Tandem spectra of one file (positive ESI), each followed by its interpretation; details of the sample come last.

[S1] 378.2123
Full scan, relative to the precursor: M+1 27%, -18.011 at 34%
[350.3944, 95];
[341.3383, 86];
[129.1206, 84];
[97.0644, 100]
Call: Best ion formula, uncertain: C17H32NO8+. A better scan would help confirm this. Some main peaks are unassigned, so the spectrum may be mixed. RT = 17.8 min Collision energy 30.

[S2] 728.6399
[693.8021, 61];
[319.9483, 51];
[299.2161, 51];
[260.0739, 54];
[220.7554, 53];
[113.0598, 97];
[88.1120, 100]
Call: Best ion formula, uncertain: C43H86NO7+. A better scan would help confirm this. Some main peaks are unassigned, so the spectrum may be mixed. RT = 17.8 min Collision energy 30.

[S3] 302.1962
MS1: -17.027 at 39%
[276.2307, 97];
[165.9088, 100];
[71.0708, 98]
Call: Best ion formula, uncertain: C15H28NO5+. RT = 17.8 min Collision energy 30.

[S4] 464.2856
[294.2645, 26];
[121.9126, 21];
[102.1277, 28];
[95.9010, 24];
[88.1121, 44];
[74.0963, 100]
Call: Fragments with one fitting formula: 102.1277 C6H16N+, 88.1121 C5H14N+, 74.0963 C4H12N+. The spectrum may be mixed. RT = 17.8 min Collision energy 30.

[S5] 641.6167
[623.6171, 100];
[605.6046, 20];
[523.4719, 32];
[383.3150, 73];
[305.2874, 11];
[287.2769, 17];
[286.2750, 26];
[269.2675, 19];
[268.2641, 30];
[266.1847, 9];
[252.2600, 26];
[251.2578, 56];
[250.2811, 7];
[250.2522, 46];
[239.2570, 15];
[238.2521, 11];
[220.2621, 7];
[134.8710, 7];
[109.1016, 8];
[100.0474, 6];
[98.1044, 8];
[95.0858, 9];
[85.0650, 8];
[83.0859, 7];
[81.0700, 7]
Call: Fragments with one fitting formula: 95.0858 C7H11+, 85.0650 C5H9O+, 81.0700 C6H9+. The spectrum may be mixed. RT = 17.8 min Collision energy 30.

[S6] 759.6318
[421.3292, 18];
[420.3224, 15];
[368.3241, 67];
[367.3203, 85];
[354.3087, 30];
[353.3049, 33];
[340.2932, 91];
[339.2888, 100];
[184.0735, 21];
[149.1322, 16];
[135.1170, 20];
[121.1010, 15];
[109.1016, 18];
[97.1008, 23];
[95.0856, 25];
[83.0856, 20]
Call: Fragments with one fitting formula: 149.1322 C11H17+, 135.1170 C10H15+, 121.1010 C9H13+, 97.1008 C7H13+, 95.0856 C7H11+, 83.0856 C6H11+. The spectrum may be mixed. RT = 17.8 min Collision energy 30.

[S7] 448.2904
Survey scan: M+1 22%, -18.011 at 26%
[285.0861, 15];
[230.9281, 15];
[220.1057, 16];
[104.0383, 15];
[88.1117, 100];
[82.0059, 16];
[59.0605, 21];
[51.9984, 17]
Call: Fragments with one fitting formula: 88.1117 C5H14N+, 59.0605 C2H7N2+. RT = 17.8 min Collision energy 30.

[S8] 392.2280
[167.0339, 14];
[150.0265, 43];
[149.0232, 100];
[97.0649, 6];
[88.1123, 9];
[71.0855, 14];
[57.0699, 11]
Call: Best ion formula, uncertain: C18H34NO8+. This spectrum alone may not be enough to confirm it. Confidence 0.71. The spectrum may be mixed. RT = 17.8 min Collision energy 30.
Peak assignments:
  m/z 57.0699 C4H9+
  m/z 71.0855 C5H11+
  m/z 97.0649 C6H9O+
  m/z 149.0232 C8H5O3+
  m/z 167.0339 C8H7O4+

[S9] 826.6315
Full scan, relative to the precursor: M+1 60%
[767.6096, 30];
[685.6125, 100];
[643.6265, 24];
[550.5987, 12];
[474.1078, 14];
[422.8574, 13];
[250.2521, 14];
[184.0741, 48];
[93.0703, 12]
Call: Ion formula C47H89NO8P+; adduct and structure open. Likely class: Glycerophospholipids. A better scan would help confirm this. Confidence 0.95. RT = 17.8 min Collision energy 30.
Peak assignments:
  m/z 93.0703 C7H9+
  m/z 250.2521 C17H32N+
  m/z 643.6265 C43H81NO2+•
  m/z 685.6125 C45H81O4+ (loss of C2H8NO4P)

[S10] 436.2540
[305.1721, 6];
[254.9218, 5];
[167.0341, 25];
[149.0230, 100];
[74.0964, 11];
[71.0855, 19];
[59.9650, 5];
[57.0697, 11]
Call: Fragments with one fitting formula: 74.0964 C4H12N+, 71.0855 C5H11+, 57.0697 C4H9+. The spectrum may be mixed. RT = 17.8 min Collision energy 30.

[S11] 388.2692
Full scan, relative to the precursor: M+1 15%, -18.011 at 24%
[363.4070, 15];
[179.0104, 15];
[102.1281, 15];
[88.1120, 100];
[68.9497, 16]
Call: Best ion formula, uncertain: C20H38NO6+. Confidence 0.64. RT = 17.8 min Collision energy 30.
Peak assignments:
  m/z 88.1120 C5H14N+
  m/z 102.1281 C6H16N+
Chance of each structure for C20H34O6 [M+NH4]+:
  TXB2, CCCCCC(O)C=CC1OC(O)CC(O)C1CC=CCCCC(=O)O 0.14
  something else 0.86

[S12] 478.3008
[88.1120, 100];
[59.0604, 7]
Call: Fragments with one fitting formula: 88.1120 C5H14N+, 59.0604 C2H7N2+. The spectrum may be mixed. RT = 17.8 min Collision energy 30.

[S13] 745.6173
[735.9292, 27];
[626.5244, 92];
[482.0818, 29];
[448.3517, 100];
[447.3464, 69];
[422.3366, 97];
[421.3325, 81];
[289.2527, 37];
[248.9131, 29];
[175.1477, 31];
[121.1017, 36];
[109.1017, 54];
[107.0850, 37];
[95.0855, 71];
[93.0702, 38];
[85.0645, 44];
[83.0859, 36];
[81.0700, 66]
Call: Ion formula C46H82NO6+; adduct and structure open. Likely class: Glycerolipids. The selected precursor is its M+1 isotope peak. Confidence 0.94. RT = 17.8 min Collision energy 30.

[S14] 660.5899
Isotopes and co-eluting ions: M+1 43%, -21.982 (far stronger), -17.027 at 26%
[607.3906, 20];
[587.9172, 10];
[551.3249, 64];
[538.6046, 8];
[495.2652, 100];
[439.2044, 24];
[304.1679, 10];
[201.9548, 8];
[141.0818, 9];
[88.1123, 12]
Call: Ion formula C40H79NNaO4+; adduct and structure open. This ion alone may not settle the call. Some main peaks are unassigned, so the spectrum may be mixed. RT = 17.8 min Collision energy 30.

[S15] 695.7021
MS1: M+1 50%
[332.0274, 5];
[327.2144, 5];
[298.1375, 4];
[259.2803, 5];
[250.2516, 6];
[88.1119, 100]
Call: Tentative formulas, best first: C44H91N2O3+ (59% of fragment height). If right, neutral C44H90N2O3, [M+H]+. Under C44H91N2O3+: peaks explained: 250.2516 C17H32N+, 88.1119 C5H14N+. RT = 17.8 min Collision energy 30.

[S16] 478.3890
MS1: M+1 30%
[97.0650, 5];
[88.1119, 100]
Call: Best ion formula, uncertain: C29H52NO4+. Confidence 0.76. RT = 17.8 min Collision energy 30.
Peak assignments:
  m/z 88.1119 C5H14N+
  m/z 97.0650 C6H9O+

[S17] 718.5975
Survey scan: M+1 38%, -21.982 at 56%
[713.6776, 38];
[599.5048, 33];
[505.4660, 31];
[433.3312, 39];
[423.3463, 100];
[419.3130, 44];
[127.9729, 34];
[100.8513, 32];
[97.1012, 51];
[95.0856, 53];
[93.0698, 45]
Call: Best ion formula, uncertain: C44H80NO6+. A better scan would help confirm this. Confidence 0.77. RT = 17.8 min Collision energy 30.
Peak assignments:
  m/z 93.0698 C7H9+
  m/z 95.0856 C7H11+
  m/z 97.1012 C7H13+
  m/z 127.9729 C4O5+•
  m/z 423.3463 C26H47O4+
  m/z 433.3312 C27H45O4+
  m/z 599.5048 C42H65NO+•

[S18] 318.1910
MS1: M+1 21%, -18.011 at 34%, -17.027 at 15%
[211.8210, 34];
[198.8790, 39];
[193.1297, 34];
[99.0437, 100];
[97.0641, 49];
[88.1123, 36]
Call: Best ion formula, uncertain: C15H28NO6+. A better scan would help confirm this. Confidence 0.81. RT = 17.8 min Collision energy 30.
Peak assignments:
  m/z 88.1123 C5H14N+
  m/z 97.0641 C6H9O+
  m/z 99.0437 C5H7O2+

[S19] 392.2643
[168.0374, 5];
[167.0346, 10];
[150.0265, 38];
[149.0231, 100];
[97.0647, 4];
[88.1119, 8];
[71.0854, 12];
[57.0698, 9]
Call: Best ion formula, uncertain: C19H38NO7+. This ion alone may not settle the call. Confidence 0.71. The spectrum may be mixed. RT = 17.8 min Collision energy 30.
Peak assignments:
  m/z 57.0698 C4H9+
  m/z 71.0854 C5H11+
  m/z 88.1119 C5H14N+
  m/z 97.0647 C6H9O+
  m/z 149.0231 C8H5O3+

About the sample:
Organism or sample type: Caenorhabditis elegans
MS platform: Thermo Orbitrap ID-X Tribrid
Material: whole worms (day 1 adults)
Time: day 1 adult
Medium: NGM plates with OP50, 51 mM NaCl
Genotype: wild type
Method: positive mode lipidomics, C18
This injection: sample source: C.Elegans tissue
Title: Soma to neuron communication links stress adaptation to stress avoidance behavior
